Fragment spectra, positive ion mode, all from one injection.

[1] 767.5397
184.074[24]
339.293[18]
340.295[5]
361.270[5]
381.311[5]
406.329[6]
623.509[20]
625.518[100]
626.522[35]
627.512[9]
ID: Best ion formula, uncertain: C43H77NO8P+. What was isolated is the M+1 isotope of that ion. Retention 332 s.

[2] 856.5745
116.070[11] = C5H10NO2+
135.117[7] = C10H15+
184.074[100]
207.046[12]
237.110[8]
265.182[7] = C16H25O3+
284.004[7]
311.055[8]
315.276[7]
330.986[9]
492.316[7]
517.322[7]
536.741[7]
575.246[8]
600.476[9]
614.427[9]
617.318[8] = C32H51NaO8P+
653.543[8]
664.411[8]
671.354[9]
677.536[14]
687.492[9]
701.388[8]
705.180[8]
718.627[12] = C45H84NO5+
722.394[9]
736.533[8]
765.423[9]
770.600[10]
812.979[8]
834.583[7]
834.620[9]
853.561[16]
854.435[9]
854.577[17]
856.586[37] = C48H84NNaO8P+ (precursor)
ID: Best ion formula, uncertain: C48H84NNaO8P+. Another ion of the same compound would help confirm this. Retention 339 s.

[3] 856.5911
122.978[11]
137.136[11]
157.136[8]
184.075[100]
287.046[8]
321.168[8]
321.237[9]
323.020[8]
344.148[9]
383.161[8]
402.291[8]
403.346[11]
420.099[18]
426.367[8] = C27H49NNaO+
455.260[9]
475.018[8]
493.341[10]
502.331[19]
565.295[13]
567.403[10]
577.514[10]
595.435[10]
614.365[8]
644.102[9]
691.212[10]
715.513[8]
735.338[14]
794.450[8]
796.992[9]
808.544[8]
816.289[9]
816.442[13]
840.483[8]
852.560[8]
853.548[37]
854.437[9]
ID: Best ion formula, uncertain: C48H84NNaO8P+. Another ion of the same compound would help confirm this. Retention 341 s.

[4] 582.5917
281.298[20] = C18H37N2+
282.281[53] = C18H36NO+
283.285[10]
299.305[36] = C18H39N2O+
300.314[6]
537.538[100] = C34H69N2O2+
538.536[51] = C33H68N3O2+
539.541[4]
ID: [M+NH4]+ of C36H72N2O2; probably N-[2-(hexadecanoylamino)ethyl]octadecanamide, CCCCCCCCCCCCCCCCCC(=O)NCCNC(=O)CCCCCCCCCCCCCCC or a near isomer. Retention 365 s.
Candidates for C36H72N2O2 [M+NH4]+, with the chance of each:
N-[2-(hexadecanoylamino)ethyl]octadecanamide, CCCCCCCCCCCCCCCCCC(=O)NCCNC(=O)CCCCCCCCCCCCCCC (0.72)
not listed (0.28)

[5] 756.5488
184.075[100]
185.078[5]
613.514[6]
614.525[5] = C36H73NO4P+
753.523[5]
756.553[11] = C42H79NO8P+ (precursor)
ID: Likely formula C42H78NO8P ([M+H]+, ion C42H79NO8P+). Likely class: Glycerophospholipids. Retention 365 s.

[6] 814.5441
153.139[8]
164.008[5] = C2H8NNaO4P+
184.076[100] = C12H10NO+
185.079[9]
651.540[5]
673.514[9]
772.503[11]
810.597[15]
811.683[6]
812.613[30]
814.543[13] = C45H78NNaO8P+ (precursor)
ID: Best ion formula, uncertain: C45H78NNaO8P+. Likely class: Glycerophospholipids. Another ion of the same compound would help confirm this. Retention 379 s.

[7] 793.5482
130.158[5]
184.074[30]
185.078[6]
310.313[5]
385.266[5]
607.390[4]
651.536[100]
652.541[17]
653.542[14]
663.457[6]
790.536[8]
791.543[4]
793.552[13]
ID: Tentatively the lipid PE 40:6 (C45H78NO8P, [M+H]+). What was isolated is the M+1 isotope of that ion. Retention 379 s.

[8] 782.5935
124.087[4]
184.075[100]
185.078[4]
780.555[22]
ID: Best ion formula, uncertain: C45H83NO7P+. Retention 382 s.

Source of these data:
Sample origin: Homo sapiens
Mass spectrometer: maXis
Preparation in this study: Blood plasma untargeted LC-MS/MS on a maXis qTOF, positive mode.
Material: blood plasma
Method: LC-MS/MS positive mode maXis
Time: 240 min after dosing
Treatment: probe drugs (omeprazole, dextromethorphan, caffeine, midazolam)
Clinical group: before antibiotics
Title: INN - Drug Metabolism Blood
